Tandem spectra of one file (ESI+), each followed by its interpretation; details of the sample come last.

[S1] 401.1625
**abundant (50-100%)** 119.0495 [C8H7O+]
**less abundant (10-50%)** 91.0545 [C7H7+]; 120.0528
**low abundance (0-10%)** 93.0707 [C7H9+]; 110.0730; 111.0432 [C6H7O2+]; 115.9604; 116.9702; 119.0803; 133.9655; 137.0547; 265.1066 [C14H17O5+]; 283.1152; 388.9052
-> Tentative composition C22H25O7+. A better scan would help confirm this. (p = 0.71). It comes off at 422 s.
Ranked candidates for C22H24O7 [M+H]+: Cc1ccc(C(=O)OCC2OC(O)C(C)(O)C2OC(=O)c2ccc(C)cc2)cc1, p=0.23; Cc1ccccc1C(=O)OCC1OC(O)C(C)(O)C1OC(=O)c1ccccc1C, p=0.04; Cc1ccccc1C(=O)OCC1OC(COC(=O)c2ccccc2C)C(O)C1O, p=0.03; not listed, p=0.70

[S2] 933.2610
**abundant (50-100%)** 317.0665 [C16H13O7+]
**less abundant (10-50%)** 185.0519; 217.0804; 299.9608 [C6H4O14+•]; 318.0656; 341.2483 [C23H33O2+]; 426.1487 [C27H22O5+•]; 479.1150; 603.2026; 731.1741; 771.2064; 772.2112 [C33H40O21+•]; 873.1913; 933.2684 [precursor]
-> [M]+ of C43H49O23; probably Petunidin-3-coumaroyl rutinoside-5-glucoside, COc1cc(-c2[o+]c3cc(O)cc(OC4OC(CO)C(O)C(O)C4O)c3cc2OC2OC(COC3OC(C)C(OC(=O)C=Cc4ccc(O)cc4)C(O)C3O)C(O)C(O)C2O)cc(O)c1O or a near isomer. Class: Flavonoids. (p = 0.80). It comes off at 427 s.
Ranked candidates for C43H49O23 [M]+: Petunidin-3-coumaroyl rutinoside-5-glucoside, COc1cc(-c2[o+]c3cc(O)cc(OC4OC(CO)C(O)C(O)C4O)c3cc2OC2OC(COC3OC(C)C(OC(=O)C=Cc4ccc(O)cc4)C(O)C3O)C(O)C(O)C2O)cc(O)c1O, p=0.45; COc1cc(-c2[o+]c3cc(O)cc(OC4OC(CO)C(O)C(O)C4O)c3cc2OC2OC(COC3OC(C)C(O)C(O)C3O)C(O)C(OC(=O)C=Cc3ccc(O)cc3)C2O)cc(O)c1O, p=0.08; COc1cc(-c2[o+]c3cc(O)cc(OC4OC(O)C(O)C(O)C4CO)c3cc2OC2OC(COC3OC(C)C(OC(=O)C=Cc4ccc(O)cc4)C(O)C3O)C(O)C(O)C2O)cc(O)c1O, p=0.04; not listed, p=0.43

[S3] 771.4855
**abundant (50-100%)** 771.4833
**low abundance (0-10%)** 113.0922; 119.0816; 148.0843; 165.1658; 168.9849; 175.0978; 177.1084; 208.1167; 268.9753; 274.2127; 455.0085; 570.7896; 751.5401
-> Tentative composition C39H72NaO13+. This ion alone may not settle the call. It comes off at 563 s.

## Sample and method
Organism or sample type: Solanum tuberosum
Instrument: maXis Impact
Preparation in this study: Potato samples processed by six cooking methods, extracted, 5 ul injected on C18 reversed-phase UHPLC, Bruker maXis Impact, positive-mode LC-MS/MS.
This injection: strain: Purple Majesty; method: C18 reversed-phase, positive polarity, maXis Impact; treatment: Baked; material: potato tuber; flesh color: Purple
Data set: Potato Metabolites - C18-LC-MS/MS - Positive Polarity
